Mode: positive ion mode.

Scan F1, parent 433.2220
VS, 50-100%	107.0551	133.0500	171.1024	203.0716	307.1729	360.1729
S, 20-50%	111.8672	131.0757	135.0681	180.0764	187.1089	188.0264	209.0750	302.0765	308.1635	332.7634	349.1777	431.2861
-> Ion formula probably C24H33O7+. A better scan would help confirm this. Much of the strong signal is not assigned to this ion. Retention 222 s.

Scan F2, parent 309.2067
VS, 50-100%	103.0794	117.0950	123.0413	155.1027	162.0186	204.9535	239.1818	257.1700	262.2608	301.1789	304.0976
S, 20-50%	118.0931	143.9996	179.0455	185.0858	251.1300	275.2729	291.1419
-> Ion formula probably C16H30NaO4+. This ion alone may not settle the call. Much of the strong signal is not assigned to this ion. Retention 222 s.

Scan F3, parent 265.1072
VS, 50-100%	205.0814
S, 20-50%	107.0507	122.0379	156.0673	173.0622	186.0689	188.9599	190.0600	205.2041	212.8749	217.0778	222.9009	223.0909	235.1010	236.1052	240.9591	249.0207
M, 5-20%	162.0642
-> Ion formula probably C14H17O5+. A better scan would help confirm this. Much of the strong signal is not assigned to this ion. Retention 225 s.

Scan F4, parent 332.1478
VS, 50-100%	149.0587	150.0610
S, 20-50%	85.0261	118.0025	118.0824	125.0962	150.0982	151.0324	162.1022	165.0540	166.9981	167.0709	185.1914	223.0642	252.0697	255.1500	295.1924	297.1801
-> Ion formula probably C18H22NO5+. A better scan would help confirm this. Much of the strong signal is not assigned to this ion. Retention 225 s.

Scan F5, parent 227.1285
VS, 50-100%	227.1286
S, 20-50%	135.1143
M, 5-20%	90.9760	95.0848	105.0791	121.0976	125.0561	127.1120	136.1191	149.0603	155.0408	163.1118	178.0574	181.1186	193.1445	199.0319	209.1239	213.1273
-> Ion formula C12H19O4+; adduct and structure open. A better scan would help confirm this. Much of the strong signal is not assigned to this ion. Retention 227 s.

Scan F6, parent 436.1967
VS, 50-100%	110.0726	205.0862 [C12H13O3+]	225.0787	274.1067 [C15H16NO4+ (loss of C7H14O4)]	316.2174	330.9384	368.1506 [C21H22NO5+ (loss of CH8O3)]	381.2293
S, 20-50%	85.0572	120.9904	167.0726	174.0561 [C10H8NO2+]	209.0549	235.1409	266.1123	306.0699	379.1285	434.2555
-> Ion formula probably C22H30NO8+. Retention 228 s.

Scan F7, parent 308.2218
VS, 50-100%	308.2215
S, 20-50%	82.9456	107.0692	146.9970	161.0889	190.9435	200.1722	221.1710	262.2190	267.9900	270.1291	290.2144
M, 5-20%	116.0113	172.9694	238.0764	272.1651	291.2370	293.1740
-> Ion formula probably C18H30NO3+. A better scan would help confirm this. Much of the strong signal is not assigned to this ion. Retention 230 s.

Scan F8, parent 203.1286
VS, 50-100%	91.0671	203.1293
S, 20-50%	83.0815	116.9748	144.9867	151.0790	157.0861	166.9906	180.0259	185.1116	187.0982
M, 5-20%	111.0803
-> Ion formula C10H19O4+; adduct and structure open. A better scan would help confirm this. Retention 240 s.

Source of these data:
Sample origin: Homo sapiens
MS platform: maXis
This injection: clinical group: healthy; method: C18 positive ESI, maXis Q-TOF; time: week 9; material: skin swab, Armpit; treatment: personal products resumed
Dataset: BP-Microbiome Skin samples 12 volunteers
